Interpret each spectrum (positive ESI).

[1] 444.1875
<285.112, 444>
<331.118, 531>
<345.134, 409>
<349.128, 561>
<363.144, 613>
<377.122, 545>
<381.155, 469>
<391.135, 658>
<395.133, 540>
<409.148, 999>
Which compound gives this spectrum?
Composition C20H30NO10+; not identified further. Confidence 1.00. RT 5.1 min.
Peak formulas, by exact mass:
285.112 = C17H17O4+
331.118 = C18H19O6+
345.134 = C19H21O6+ loss of CH9NO4
349.128 = C18H21O7+ loss of C2H9NO3
363.144 = C19H23O7+ loss of CH7NO3
381.155 = C19H25O8+ loss of CH5NO2

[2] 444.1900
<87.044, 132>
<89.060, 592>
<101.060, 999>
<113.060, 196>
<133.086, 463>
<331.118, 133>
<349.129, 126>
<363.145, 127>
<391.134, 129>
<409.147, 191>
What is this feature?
By mass alone: 133.086 C6H13O3+, 113.060 C6H9O2+, 101.060 C5H9O2+, 89.060 C4H9O2+, 87.044 C4H7O2+. Possible markers: 133.086 (polyethylene glycol unit), 89.060 (polyethylene glycol unit). Candidate ion formulas, none certain: C19H31N3O7P+ (72% of fragment height). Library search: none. RT 5.1 min.

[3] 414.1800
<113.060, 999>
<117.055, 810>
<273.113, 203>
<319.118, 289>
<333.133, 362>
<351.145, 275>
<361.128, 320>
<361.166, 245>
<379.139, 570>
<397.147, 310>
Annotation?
Reads as metal adduct ion. Confidence 0.67. RT 5.1 min.

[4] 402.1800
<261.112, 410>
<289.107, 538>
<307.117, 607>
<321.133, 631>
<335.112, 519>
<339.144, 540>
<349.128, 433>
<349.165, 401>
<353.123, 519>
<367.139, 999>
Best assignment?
Reads as metal adduct ion. Confidence 0.70. RT 5.3 min.

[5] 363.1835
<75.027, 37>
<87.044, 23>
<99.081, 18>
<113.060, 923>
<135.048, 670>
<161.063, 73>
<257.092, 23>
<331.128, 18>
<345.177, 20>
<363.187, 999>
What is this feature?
By mass alone: 113.060 C6H9O2+. Candidate ion formulas, none certain: C17H31O6S+ (68% of fragment height). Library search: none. RT 5.4 min.

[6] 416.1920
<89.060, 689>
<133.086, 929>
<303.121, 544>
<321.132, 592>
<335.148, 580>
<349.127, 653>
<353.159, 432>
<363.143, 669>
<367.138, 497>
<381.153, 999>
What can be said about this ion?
Composition C19H30NO9+; not identified further. RT 5.5 min.

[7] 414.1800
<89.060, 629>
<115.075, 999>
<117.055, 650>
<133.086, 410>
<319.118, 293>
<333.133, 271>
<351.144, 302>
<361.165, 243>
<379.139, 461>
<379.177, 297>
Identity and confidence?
Reads as metal adduct ion. This scan alone may not settle the call. Confidence 0.73. RT 5.5 min.

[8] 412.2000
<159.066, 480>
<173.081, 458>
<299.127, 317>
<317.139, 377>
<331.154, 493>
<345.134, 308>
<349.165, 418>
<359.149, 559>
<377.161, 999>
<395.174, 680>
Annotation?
Mass differences fit NH3 to 395.174. By mass alone: 173.081 C8H13O4+, 159.066 C7H11O4+. Formula: undetermined. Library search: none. RT 5.6 min.

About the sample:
Source given for the study: environmental samples
Instrument: Q Exactive
Study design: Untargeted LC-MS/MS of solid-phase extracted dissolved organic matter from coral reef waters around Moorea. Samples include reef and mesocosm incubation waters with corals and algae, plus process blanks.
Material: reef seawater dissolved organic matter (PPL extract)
Setting: coral reef, Moorea
Extract: solid-phase extraction (PPL)
Project: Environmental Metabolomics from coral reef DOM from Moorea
